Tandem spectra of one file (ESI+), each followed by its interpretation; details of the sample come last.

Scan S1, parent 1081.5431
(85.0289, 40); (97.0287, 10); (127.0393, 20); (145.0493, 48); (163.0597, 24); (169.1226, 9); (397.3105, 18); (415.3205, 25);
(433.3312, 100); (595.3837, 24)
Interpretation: Tentatively CC(CCC1(O)OC2CC3C4CCC5CC(OC6OC(CO)C(OC7OC(CO)C(O)C(O)C7OC7OC(CO)C(O)C(O)C7O)C(O)C6O)C(O)CC5(C)C4CCC3(C)C2C1C)COC1OC(CO)C(O)C(O)C1O or a related isomer (C51H86O25, [M+H-H2O]+). Class: Steroids and steroid derivatives. Elutes at 5.2 min.
Assigned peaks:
  85.0289 C4H5O2+
  97.0287 C5H5O2+
  127.0393 C6H7O3+
  145.0493 C6H9O4+
  163.0597 C6H11O5+
  169.1226 C10H17O2+
  397.3105 C27H41O2+
  415.3205 C27H43O3+
  433.3312 C27H45O4+
  595.3837 C33H55O9+

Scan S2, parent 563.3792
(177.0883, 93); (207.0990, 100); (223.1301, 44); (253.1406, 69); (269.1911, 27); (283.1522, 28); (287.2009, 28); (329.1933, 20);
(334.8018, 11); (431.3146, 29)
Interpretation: No confident match or formula. Elutes at 6.3 min.

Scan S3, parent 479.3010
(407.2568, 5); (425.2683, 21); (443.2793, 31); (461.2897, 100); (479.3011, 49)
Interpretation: Likely formula C27H42O7 ([M+H]+, ion C27H43O7+). Elutes at 5.3 min.
Assigned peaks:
  407.2568 C27H35O3+
  425.2683 C27H37O4+
  443.2793 C27H39O5+
  461.2897 C27H41O6+
  479.3011 C27H43O7+ (precursor)

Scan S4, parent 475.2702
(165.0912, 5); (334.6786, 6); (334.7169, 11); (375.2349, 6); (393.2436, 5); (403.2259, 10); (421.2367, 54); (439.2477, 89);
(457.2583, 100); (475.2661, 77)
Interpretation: Losses from the precursor: H2O to 457.2583. Candidate ion formulas, none certain: C27H39O7+ (67% of fragment height); C28H35N4O3+ (71% of fragment height). If right, neutral C27H38O7, [M+H]+. If C27H39O7+: fragments: 457.2583 C27H37O6+, 439.2477 C27H35O5+, 421.2367 C27H33O4+, 403.2259 C27H31O3+, 393.2436 C26H33O3+, 165.0912 C10H13O2+. Elutes at 5.3 min.

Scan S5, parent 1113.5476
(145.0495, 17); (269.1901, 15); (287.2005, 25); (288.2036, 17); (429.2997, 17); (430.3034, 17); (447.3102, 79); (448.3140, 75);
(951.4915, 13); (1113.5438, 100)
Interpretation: Tentatively CC1(C)CCC2(C(=O)OC3OC(COC4OC(CO)C(O)C(O)C4O)C(O)C(O)C3O)CCC3(C)C(=CCC4C5(C)CCC(OC6OC(CO)C(O)C(OC7OCC(O)C(O)C7O)C6O)C(C)(CO)C5CCC43C)C2C1 or a related isomer (C53H86O23, [M+Na]+). Class: Prenol lipids. This ion alone may not settle the call. Elutes at 5.7 min.
Assigned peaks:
  145.0495 C6H9O4+
  269.1901 C19H25O+
  287.2005 C19H27O2+
  448.3140 C34H40+•
  951.4915 C47H76NaO18+
  1113.5438 C53H86NaO23+ (precursor)

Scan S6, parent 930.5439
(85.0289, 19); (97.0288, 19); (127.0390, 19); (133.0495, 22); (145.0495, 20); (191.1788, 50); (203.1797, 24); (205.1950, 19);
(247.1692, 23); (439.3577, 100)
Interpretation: Tentatively CC1(C)CCC2(C(=O)O)CCC3(C)C(=CCC4C5(C)CCC(OC6OC(COC7OCC(O)C(O)C7O)C(O)C(O)C6OC6OC(CO)C(O)C(O)C6O)C(C)(C)C5CCC43C)C2C1 or a related isomer (C47H76O17, [M+NH4]+). Class: Prenol lipids. Elutes at 6.4 min.
Assigned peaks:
  85.0289 C4H5O2+
  97.0288 C5H5O2+
  127.0390 C6H7O3+
  133.0495 C5H9O4+
  145.0495 C6H9O4+
  191.1788 C14H23+
  203.1797 C15H23+
  205.1950 C15H25+
  247.1692 C16H23O2+
  439.3577 C30H47O2+

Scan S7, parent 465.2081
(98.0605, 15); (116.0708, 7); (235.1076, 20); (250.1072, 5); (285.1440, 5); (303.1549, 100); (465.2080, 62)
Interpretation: Tentatively COC1=C(NC(CCC(N)=O)COC2OC(CO)C(O)C(O)C2O)CC(O)(CO)CC1=O or a related isomer (C19H32N2O11, [M+H]+). Elutes at 1.9 min.
Assigned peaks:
  98.0605 C5H8NO+
  116.0708 C5H10NO2+
  235.1076 C12H15N2O3+
  250.1072 C13H16NO4+
  285.1440 C13H21N2O5+
  303.1549 C13H23N2O6+
  465.2080 C19H33N2O11+ (precursor)
Candidates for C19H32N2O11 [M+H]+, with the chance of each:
  COC1=C(NC(CCC(N)=O)COC2OC(CO)C(O)C(O)C2O)CC(O)(CO)CC1=O 0.38
  COC1=C(NC(CCC(N)=O)COC2C(CO)OC(O)C(O)C2O)CC(O)(CO)CC1=O 0.18
  COC1=C(NC(CO)CCC(N)=O)CC(CO)(OC2C(CO)OC(O)C(O)C2O)CC1=O 0.03
  not listed 0.41

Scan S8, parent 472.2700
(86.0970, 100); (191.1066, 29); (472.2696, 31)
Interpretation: Composition C27H38NO6+; not identified further. This scan alone may not settle the call. Elutes at 6.3 min.
Assigned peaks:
  86.0970 C5H12N+
  191.1066 C12H15O2+
  472.2696 C27H38NO6+ (precursor)

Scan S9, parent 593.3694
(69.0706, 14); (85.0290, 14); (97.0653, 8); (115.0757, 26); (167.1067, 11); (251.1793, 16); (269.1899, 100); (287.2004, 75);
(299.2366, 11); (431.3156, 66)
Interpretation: Likely formula C33H52O9 ([M+H]+, ion C33H53O9+). Class: Steroids and steroid derivatives. Elutes at 6.0 min.
Assigned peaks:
  69.0706 C5H9+
  85.0290 C4H5O2+
  97.0653 C6H9O+
  115.0757 C6H11O2+
  167.1067 C10H15O2+
  251.1793 C19H23+
  269.1899 C19H25O+
  287.2004 C19H27O2+
  299.2366 C21H31O+
  431.3156 C27H43O4+

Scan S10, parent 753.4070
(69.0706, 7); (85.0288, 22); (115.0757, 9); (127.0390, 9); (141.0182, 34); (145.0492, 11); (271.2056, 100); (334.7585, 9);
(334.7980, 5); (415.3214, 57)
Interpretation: Likely formula C39H60O14 ([M+H]+, ion C39H61O14+). Class: Steroids and steroid derivatives. Elutes at 6.2 min.
Assigned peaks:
  69.0706 C5H9+
  85.0288 C4H5O2+
  115.0757 C6H11O2+
  127.0390 C6H7O3+
  141.0182 C6H5O4+
  145.0492 C6H9O4+
  271.2056 C19H27O+
  415.3214 C27H43O3+

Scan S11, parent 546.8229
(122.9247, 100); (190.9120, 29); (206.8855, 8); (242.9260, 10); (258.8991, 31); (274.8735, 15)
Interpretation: Reads as inorganic or metal-containing ion. Elutes at 1.8 min.

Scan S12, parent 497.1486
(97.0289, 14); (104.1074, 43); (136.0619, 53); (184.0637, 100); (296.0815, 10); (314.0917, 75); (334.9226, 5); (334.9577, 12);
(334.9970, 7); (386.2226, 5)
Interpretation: Tentative composition C17H30NaO15+. This scan alone may not settle the call. Some main peaks are unassigned, so the spectrum may be mixed. Elutes at 1.9 min.

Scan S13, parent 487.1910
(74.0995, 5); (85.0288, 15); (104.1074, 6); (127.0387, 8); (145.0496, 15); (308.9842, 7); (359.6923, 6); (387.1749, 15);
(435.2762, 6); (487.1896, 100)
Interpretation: Tentative composition C19H32N2NaO11+. This ion alone may not settle the call. Elutes at 1.9 min.
Assigned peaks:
  85.0288 C4H5O2+
  104.1074 C5H14NO+
  127.0387 C6H7O3+
  145.0496 C6H9O4+
  487.1896 C19H32N2NaO11+ (precursor)

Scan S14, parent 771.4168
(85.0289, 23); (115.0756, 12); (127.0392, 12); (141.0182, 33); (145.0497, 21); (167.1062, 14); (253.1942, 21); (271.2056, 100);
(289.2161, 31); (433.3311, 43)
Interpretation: Likely formula C39H62O15 ([M+H]+, ion C39H63O15+). Class: Steroids and steroid derivatives. Elutes at 5.3 min.
Assigned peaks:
  85.0289 C4H5O2+
  115.0756 C6H11O2+
  127.0392 C6H7O3+
  141.0182 C6H5O4+
  145.0497 C6H9O4+
  167.1062 C10H15O2+
  253.1942 C19H25+
  271.2056 C19H27O+
  289.2161 C19H29O2+
  433.3311 C27H45O4+

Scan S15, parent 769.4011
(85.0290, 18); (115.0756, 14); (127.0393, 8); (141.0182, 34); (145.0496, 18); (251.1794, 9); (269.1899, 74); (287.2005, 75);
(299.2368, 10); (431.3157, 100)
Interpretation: Likely formula C39H60O15 ([M+H]+, ion C39H61O15+). Class: Steroids and steroid derivatives. Elutes at 5.9 min.
Assigned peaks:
  85.0290 C4H5O2+
  115.0756 C6H11O2+
  127.0393 C6H7O3+
  141.0182 C6H5O4+
  145.0496 C6H9O4+
  251.1794 C19H23+
  269.1899 C19H25O+
  287.2005 C19H27O2+
  299.2368 C21H31O+
  431.3157 C27H43O4+

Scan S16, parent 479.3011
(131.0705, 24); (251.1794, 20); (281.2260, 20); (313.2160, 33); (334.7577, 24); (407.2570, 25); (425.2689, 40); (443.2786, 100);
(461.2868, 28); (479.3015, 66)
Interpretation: Tentative composition C27H43O7+. Elutes at 5.8 min.
Assigned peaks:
  131.0705 C6H11O3+
  251.1794 C19H23+
  281.2260 C21H29+
  313.2160 C21H29O2+
  407.2570 C27H35O3+
  425.2689 C27H37O4+
  443.2786 C27H39O5+
  479.3015 C27H43O7+ (precursor)

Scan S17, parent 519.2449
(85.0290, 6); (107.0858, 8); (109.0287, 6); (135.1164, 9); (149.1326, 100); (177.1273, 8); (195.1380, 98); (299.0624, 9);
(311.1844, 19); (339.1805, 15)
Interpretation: Tentative composition C24H39O12+. Elutes at 5.0 min.
Assigned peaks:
  85.0290 C4H5O2+
  107.0858 C8H11+
  109.0287 C6H5O2+
  135.1164 C10H15+
  149.1326 C11H17+
  177.1273 C12H17O+
  195.1380 C12H19O2+
  299.0624 C9H15O11+
  311.1844 C17H27O5+
  339.1805 C18H27O6+

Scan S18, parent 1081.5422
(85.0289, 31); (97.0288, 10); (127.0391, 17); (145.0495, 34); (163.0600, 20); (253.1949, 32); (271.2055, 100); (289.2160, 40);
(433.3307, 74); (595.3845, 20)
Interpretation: Tentatively CC(CCC1(O)OC2CC3C4CCC5CC(OC6OC(CO)C(OC7OC(CO)C(O)C(O)C7OC7OC(CO)C(O)C(O)C7O)C(O)C6O)C(O)CC5(C)C4CCC3(C)C2C1C)COC1OC(CO)C(O)C(O)C1O or a related isomer (C51H86O25, [M+H-H2O]+). Class: Steroids and steroid derivatives. Elutes at 4.7 min.
Assigned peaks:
  85.0289 C4H5O2+
  97.0288 C5H5O2+
  127.0391 C6H7O3+
  145.0495 C6H9O4+
  163.0600 C6H11O5+
  253.1949 C19H25+
  271.2055 C19H27O+
  289.2160 C19H29O2+
  433.3307 C27H45O4+
  595.3845 C33H55O9+

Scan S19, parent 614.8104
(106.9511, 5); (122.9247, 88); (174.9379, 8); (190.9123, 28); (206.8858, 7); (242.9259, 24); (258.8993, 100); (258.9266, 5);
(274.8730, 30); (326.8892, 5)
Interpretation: Reads as inorganic or metal-containing ion. Elutes at 1.8 min.

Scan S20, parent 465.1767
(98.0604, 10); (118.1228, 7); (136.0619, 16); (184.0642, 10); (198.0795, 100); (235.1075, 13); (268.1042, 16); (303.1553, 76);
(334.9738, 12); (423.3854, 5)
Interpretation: Small ions: 136.0619 C5H6N5+, 118.1228 C6H16NO+, 98.0604 C5H8NO+. Often a marker: 136.0619 (protonated adenine); isomers are possible. Elutes at 1.9 min.

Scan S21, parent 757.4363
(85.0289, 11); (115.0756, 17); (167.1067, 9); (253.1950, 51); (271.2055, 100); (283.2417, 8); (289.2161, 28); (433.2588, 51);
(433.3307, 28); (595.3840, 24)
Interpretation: Likely formula C39H64O14 ([M+H]+, ion C39H65O14+). Class: Steroids and steroid derivatives. Elutes at 4.7 min.
Assigned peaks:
  85.0289 C4H5O2+
  115.0756 C6H11O2+
  167.1067 C10H15O2+
  253.1950 C19H25+
  271.2055 C19H27O+
  283.2417 C21H31+
  289.2161 C19H29O2+
  433.2588 C25H37O6+
  433.3307 C27H45O4+
  595.3840 C33H55O9+

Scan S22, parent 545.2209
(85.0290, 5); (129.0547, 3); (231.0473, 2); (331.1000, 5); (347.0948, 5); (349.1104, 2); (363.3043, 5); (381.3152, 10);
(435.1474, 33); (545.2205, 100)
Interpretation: Likely formula C23H38O13 ([M+Na]+, ion C23H38NaO13+). This scan alone may not settle the call. Elutes at 5.0 min.
Assigned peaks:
  85.0290 C4H5O2+
  129.0547 C6H9O3+
  231.0473 C7H12NaO7+
  331.1000 C12H20NaO9+
  347.0948 C12H20NaO10+
  349.1104 C12H22NaO10+
  435.1474 C16H28NaO12+
  545.2205 C23H38NaO13+ (precursor)
Candidates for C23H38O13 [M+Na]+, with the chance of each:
  CC=CC=C(C)C(O)C(C)(C)C(=O)OC1C(CO)OC(OC2C(O)C(O)C(O)C(O)C2O)C(O)C1O 0.30
  not listed 0.70

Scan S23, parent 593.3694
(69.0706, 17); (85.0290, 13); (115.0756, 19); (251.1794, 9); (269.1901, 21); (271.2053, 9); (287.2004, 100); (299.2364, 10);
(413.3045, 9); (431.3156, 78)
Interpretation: Likely formula C33H52O9 ([M+H]+, ion C33H53O9+). Class: Steroids and steroid derivatives. Elutes at 5.5 min.
Assigned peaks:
  69.0706 C5H9+
  85.0290 C4H5O2+
  115.0756 C6H11O2+
  251.1794 C19H23+
  269.1901 C19H25O+
  271.2053 C19H27O+
  287.2004 C19H27O2+
  299.2364 C21H31O+
  413.3045 C27H41O3+
  431.3156 C27H43O4+

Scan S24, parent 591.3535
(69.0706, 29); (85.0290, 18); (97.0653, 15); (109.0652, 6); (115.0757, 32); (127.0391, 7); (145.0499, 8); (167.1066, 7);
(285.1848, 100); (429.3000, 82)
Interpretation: Likely formula C33H50O9 ([M+H]+, ion C33H51O9+). Elutes at 5.9 min.
Assigned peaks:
  69.0706 C5H9+
  85.0290 C4H5O2+
  97.0653 C6H9O+
  109.0652 C7H9O+
  115.0757 C6H11O2+
  127.0391 C6H7O3+
  145.0499 C6H9O4+
  167.1066 C10H15O2+
  285.1848 C19H25O2+
  429.3000 C27H41O4+

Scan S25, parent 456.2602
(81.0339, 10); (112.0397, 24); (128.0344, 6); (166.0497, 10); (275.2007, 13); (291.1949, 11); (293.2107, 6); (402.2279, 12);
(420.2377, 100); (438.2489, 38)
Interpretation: Tentative composition C23H38NO8+. Elutes at 6.0 min.
Assigned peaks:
  81.0339 C5H5O+
  112.0397 C5H6NO2+
  128.0344 C5H6NO3+
  166.0497 C8H8NO3+
  275.2007 C18H27O2+
  291.1949 C18H27O3+
  293.2107 C18H29O3+
  402.2279 C23H32NO5+
  420.2377 C23H34NO6+
  438.2489 C23H36NO7+

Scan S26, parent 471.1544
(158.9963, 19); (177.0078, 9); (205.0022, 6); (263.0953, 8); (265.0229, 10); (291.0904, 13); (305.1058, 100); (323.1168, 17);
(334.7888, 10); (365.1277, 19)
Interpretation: Likely iron adduct ion: FeC18H31N4O7+. Elutes at 3.9 min.

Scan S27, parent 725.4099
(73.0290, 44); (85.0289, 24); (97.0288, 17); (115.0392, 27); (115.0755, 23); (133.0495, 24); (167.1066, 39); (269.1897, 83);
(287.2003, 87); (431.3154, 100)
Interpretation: Likely formula C38H60O13 ([M+H]+, ion C38H61O13+). Class: Steroids and steroid derivatives. Elutes at 5.7 min.
Assigned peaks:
  73.0290 C3H5O2+
  85.0289 C4H5O2+
  97.0288 C5H5O2+
  115.0392 C5H7O3+
  115.0755 C6H11O2+
  133.0495 C5H9O4+
  167.1066 C10H15O2+
  269.1897 C19H25O+
  287.2003 C19H27O2+
  431.3154 C27H43O4+

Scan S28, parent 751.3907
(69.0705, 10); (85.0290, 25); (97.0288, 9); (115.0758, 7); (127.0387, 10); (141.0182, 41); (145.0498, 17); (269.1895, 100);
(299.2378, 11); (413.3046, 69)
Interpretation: Tentative composition C39H59O14+. Class: Steroids and steroid derivatives. Elutes at 5.9 min.
Assigned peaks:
  69.0705 C5H9+
  85.0290 C4H5O2+
  97.0288 C5H5O2+
  115.0758 C6H11O2+
  127.0387 C6H7O3+
  141.0182 C6H5O4+
  145.0498 C6H9O4+
  269.1895 C19H25O+
  299.2378 C21H31O+
  413.3046 C27H41O3+

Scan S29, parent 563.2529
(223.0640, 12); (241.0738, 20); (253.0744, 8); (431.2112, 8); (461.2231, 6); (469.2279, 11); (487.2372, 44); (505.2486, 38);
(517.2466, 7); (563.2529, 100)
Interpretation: Losses from the precursor: CH2O2 to 517.2466, C5H8O4 to 431.2112. Candidate ion formulas, none certain: C27H39N4O7S+ (81% of fragment height); C21H40N4NaO12+ (85% of fragment height). Elutes at 5.2 min.

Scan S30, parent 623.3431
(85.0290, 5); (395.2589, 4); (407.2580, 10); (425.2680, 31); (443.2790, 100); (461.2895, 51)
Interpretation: Likely formula C33H50O11 ([M+H]+, ion C33H51O11+). Class: Steroids and steroid derivatives. Elutes at 4.8 min.
Assigned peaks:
  85.0290 C4H5O2+
  395.2589 C26H35O3+
  425.2680 C27H37O4+
  443.2790 C27H39O5+
  461.2895 C27H41O6+

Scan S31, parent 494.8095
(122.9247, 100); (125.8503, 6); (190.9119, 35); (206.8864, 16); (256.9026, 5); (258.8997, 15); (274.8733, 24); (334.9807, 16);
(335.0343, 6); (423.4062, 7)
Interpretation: Reads as inorganic or metal-containing ion. Elutes at 1.8 min.

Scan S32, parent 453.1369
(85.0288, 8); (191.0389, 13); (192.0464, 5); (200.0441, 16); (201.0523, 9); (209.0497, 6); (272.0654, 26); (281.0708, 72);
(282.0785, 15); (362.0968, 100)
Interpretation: Tentative composition C21H25O11+. This scan alone may not settle the call. Elutes at 1.8 min.

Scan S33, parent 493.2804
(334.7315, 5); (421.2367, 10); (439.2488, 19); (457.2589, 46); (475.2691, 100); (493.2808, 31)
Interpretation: Tentative composition C27H41O8+. Elutes at 4.6 min.
Assigned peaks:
  421.2367 C27H33O4+
  439.2488 C27H35O5+
  457.2589 C27H37O6+
  475.2691 C27H39O7+
  493.2808 C27H41O8+ (precursor)

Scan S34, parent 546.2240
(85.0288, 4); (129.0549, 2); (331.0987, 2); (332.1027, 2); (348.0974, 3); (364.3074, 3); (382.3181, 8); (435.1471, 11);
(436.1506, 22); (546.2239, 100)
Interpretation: Small ions: 129.0549 C6H9O3+, 85.0288 C4H5O2+. Elutes at 5.0 min.

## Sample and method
Sample origin: Allium sativum
Instrument: Orbitrap Fusion
Material: stem
Setting: botanical garden, adult live plants
Data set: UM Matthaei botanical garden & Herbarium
Tags: Plant peptides
